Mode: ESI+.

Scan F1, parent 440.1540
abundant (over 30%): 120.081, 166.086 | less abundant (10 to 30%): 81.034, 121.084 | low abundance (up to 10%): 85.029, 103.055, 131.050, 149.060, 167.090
Small ions: 120.081 C8H10N+, 81.034 C5H5O+. No formula scored well. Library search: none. Retention time: 0.6 min.

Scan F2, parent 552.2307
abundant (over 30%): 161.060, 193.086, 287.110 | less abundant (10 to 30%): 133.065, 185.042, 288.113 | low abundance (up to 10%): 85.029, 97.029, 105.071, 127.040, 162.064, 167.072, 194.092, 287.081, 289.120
Best ion formula, uncertain: C23H38NO14+. Retention time: 1.6 min.

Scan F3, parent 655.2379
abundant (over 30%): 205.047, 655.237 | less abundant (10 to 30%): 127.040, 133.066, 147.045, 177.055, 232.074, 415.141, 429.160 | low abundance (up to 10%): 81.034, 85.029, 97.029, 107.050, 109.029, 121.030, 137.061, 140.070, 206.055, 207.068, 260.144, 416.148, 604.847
C32H40NaO13+; most likely C32H40O13 as [M+Na]+. No structure assigned. This scan alone may not settle the call. Retention time: 3.0 min.
Peaks: m/z 655.237 C32H40NaO13+ (precursor); m/z 232.074 C13H12O4+•; m/z 206.055 C9H11NaO4+•; m/z 205.047 C9H10NaO4+; m/z 177.055 C10H9O3+; m/z 109.029 C6H5O2+; m/z 107.050 C7H7O+; m/z 97.029 C5H5O2+; m/z 85.029 C4H5O2+; m/z 81.034 C5H5O+

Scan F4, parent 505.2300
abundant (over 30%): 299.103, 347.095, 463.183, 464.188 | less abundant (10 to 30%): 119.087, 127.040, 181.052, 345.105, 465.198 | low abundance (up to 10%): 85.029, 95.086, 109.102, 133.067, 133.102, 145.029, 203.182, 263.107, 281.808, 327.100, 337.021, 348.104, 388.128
Mass differences fit C3H6 to 463.183. Small ions: 95.086 C7H11+, 85.029 C4H5O2+. No formula scored well. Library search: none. Retention time: 3.2 min.

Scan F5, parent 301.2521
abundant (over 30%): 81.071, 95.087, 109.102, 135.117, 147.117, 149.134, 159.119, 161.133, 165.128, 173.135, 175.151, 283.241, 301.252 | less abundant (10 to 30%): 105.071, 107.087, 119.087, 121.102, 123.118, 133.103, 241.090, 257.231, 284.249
Best ion formula, uncertain: C21H33O+. This ion alone may not settle the call. Retention time: 3.3 min.
Peaks: m/z 301.252 C21H33O+ (precursor); m/z 284.249 C21H32+•; m/z 283.241 C21H31+ (loss of H2O); m/z 165.128 C11H17O+; m/z 161.133 C12H17+; m/z 147.117 C11H15+; m/z 135.117 C10H15+; m/z 105.071 C8H9+; m/z 95.087 C7H11+; m/z 81.071 C6H9+

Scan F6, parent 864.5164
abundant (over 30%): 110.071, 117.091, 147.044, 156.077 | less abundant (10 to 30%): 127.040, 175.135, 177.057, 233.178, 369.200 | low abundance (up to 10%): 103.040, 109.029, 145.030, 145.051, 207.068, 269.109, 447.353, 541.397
Small ions: 156.077 C6H10N3O2+, 145.051 C7H5N4+, 117.091 C6H13O2+, 110.071 C5H8N3+. No formula scored well. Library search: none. Retention time: 3.8 min.

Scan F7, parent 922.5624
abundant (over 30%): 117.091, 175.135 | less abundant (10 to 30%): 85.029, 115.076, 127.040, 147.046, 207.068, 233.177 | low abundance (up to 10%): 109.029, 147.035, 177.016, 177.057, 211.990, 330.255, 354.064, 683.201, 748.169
Small ions: 117.091 C6H13O2+, 109.029 C6H5O2+, 85.029 C4H5O2+. No formula scored well. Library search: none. Retention time: 4.0 min.

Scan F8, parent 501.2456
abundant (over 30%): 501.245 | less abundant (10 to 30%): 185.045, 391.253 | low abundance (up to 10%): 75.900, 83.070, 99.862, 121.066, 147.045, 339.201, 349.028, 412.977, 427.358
Best ion formula, uncertain: C26H38NaO8+. Retention time: 4.0 min.
Peaks: m/z 501.245 C26H38NaO8+ (precursor); m/z 339.201 C15H31O8+; m/z 185.045 C8H9O5+; m/z 121.066 C8H9O+
Ranked candidates for C26H38O8 [M+Na]+: CC1(C(=O)OC2OC(CO)C(O)C(O)C2O)CCCC2(C)C3CCC4CC3(C=C4C=O)CCC12 12%; other 88%

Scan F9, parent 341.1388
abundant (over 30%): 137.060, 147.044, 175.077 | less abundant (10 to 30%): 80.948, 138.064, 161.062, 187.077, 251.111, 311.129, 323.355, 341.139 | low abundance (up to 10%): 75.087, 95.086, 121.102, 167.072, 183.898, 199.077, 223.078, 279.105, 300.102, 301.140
Composition C20H21O5+; not identified further. This scan alone may not settle the call. Retention time: 4.5 min.
Peaks: m/z 341.139 C20H21O5+ (precursor); m/z 311.129 C19H19O4+ (loss of CH2O); m/z 147.044 C9H7O2+; m/z 137.060 C8H9O2+; m/z 121.102 C9H13+; m/z 95.086 C7H11+

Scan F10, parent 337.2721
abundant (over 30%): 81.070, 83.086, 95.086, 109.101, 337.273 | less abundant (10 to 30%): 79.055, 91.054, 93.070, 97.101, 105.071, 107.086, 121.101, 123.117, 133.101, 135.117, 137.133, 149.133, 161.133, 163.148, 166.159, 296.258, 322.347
Tentatively the lipid MG 18:2 (C21H38O4, [M+H-H2O]+). Retention time: 5.4 min.
Peaks: m/z 337.273 C21H37O3+ (precursor); m/z 163.148 C12H19+; m/z 161.133 C12H17+; m/z 149.133 C11H17+; m/z 137.133 C10H17+; m/z 135.117 C10H15+; m/z 133.101 C10H13+; m/z 123.117 C9H15+; m/z 121.101 C9H13+; m/z 109.101 C8H13+; m/z 107.086 C8H11+; m/z 97.101 C7H13+; m/z 95.086 C7H11+; m/z 93.070 C7H9+; m/z 91.054 C7H7+; m/z 83.086 C6H11+; m/z 81.070 C6H9+; m/z 79.055 C6H7+

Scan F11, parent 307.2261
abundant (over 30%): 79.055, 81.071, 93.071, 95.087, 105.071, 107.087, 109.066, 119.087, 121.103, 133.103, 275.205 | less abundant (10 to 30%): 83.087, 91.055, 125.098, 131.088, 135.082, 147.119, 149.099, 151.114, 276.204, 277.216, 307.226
Composition C19H31O3+; not identified further. This scan alone may not settle the call. Some main peaks are unassigned, so the spectrum may be mixed. Retention time: 5.5 min.

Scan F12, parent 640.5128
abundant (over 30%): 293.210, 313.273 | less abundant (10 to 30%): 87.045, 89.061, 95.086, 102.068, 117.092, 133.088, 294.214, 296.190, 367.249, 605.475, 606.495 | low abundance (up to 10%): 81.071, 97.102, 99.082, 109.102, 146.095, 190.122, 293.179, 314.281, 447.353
Best ion formula, uncertain: C37H70NO7+. Retention time: 6.4 min.
Peaks: m/z 605.475 C37H65O6+ (loss of H2O + NH3); m/z 367.249 C21H35O5+; m/z 313.273 C19H37O3+; m/z 293.210 C18H29O3+; m/z 190.122 C12H16NO+; m/z 95.086 C7H11+; m/z 87.045 C4H7O2+; m/z 81.071 C6H9+

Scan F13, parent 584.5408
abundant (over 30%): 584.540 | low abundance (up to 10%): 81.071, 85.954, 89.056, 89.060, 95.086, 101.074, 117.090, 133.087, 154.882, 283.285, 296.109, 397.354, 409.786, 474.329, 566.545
Small ions: 95.086 C7H11+, 89.060 C4H9O2+, 81.071 C6H9+. No formula scored well. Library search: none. Retention time: 6.5 min.

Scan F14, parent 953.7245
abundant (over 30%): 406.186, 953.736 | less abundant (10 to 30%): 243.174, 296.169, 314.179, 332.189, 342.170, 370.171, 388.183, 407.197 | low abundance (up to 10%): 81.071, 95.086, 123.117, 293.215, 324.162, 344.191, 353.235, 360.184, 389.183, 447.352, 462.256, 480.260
Small ions: 95.086 C7H11+, 81.071 C6H9+. No formula scored well. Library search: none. Retention time: 7.0 min.

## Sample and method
Organism: Zea mays with Bacillus subtilis
MS platform: Q-Exactive
Preparation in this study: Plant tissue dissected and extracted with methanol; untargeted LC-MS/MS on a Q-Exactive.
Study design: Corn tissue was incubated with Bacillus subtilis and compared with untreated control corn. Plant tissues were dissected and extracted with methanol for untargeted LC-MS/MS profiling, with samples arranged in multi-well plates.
Treatment: Bacillus subtilis inoculation
Extract: methanol
Material: corn plant tissue
Study: Corn-Bacillus Interaction V
Tags: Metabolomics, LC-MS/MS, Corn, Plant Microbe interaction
